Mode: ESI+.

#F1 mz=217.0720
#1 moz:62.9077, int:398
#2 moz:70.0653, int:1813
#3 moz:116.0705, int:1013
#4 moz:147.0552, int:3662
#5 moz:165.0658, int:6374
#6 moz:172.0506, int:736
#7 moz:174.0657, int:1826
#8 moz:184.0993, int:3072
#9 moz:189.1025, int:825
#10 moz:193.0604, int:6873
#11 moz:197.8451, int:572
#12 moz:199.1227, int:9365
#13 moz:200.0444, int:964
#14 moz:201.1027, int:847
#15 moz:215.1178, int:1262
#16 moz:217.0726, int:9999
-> Neutral losses: NH3 to 200.0444, HNCO to 174.0657. By mass alone: 116.0705 C5H10NO2+, 70.0653 C4H8N+. Commonly read as 70.0653 (proline immonium), though other structures fit. RT = 134 s

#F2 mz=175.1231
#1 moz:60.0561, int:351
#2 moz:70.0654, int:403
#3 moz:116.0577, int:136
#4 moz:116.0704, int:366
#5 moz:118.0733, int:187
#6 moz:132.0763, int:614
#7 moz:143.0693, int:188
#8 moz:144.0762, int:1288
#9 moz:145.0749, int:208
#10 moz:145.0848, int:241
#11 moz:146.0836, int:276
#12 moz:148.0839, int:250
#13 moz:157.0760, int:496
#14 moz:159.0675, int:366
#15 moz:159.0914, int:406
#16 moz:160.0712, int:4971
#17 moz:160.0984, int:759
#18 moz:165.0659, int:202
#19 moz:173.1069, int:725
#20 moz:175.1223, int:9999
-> Best ion formula, uncertain: C11H15N2+. RT = 133 s

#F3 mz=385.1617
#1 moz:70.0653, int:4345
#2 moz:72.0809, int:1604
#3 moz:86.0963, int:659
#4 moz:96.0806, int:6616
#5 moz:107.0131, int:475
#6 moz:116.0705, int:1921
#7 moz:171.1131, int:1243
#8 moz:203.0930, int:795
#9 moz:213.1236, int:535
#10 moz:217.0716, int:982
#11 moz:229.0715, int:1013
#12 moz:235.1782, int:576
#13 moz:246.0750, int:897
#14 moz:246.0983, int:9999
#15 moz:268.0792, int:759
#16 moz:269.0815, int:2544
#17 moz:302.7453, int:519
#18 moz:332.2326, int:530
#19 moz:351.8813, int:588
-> Candidate ion formulas, none certain: C18H21N6O4+ 0.50. Top candidate: [M+H]+ of C18H20N6O4. If C18H21N6O4+: main product ions: 246.0983 C11H12N5O2+, 246.0750 C13H12NO4+, 229.0715 C11H9N4O2+, 217.0716 C10H9N4O2+, 213.1236 C10H17N2O3+, 203.0930 C10H11N4O+, 171.1131 C8H15N2O2+, 116.0705 C5H10NO2+, 96.0806 C6H10N+, 86.0963 C5H12N+, 72.0809 C4H10N+, 70.0653 C4H8N+. RT = 135 s

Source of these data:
Source given for the study: environmental samples
MS platform: Q Exactive
Study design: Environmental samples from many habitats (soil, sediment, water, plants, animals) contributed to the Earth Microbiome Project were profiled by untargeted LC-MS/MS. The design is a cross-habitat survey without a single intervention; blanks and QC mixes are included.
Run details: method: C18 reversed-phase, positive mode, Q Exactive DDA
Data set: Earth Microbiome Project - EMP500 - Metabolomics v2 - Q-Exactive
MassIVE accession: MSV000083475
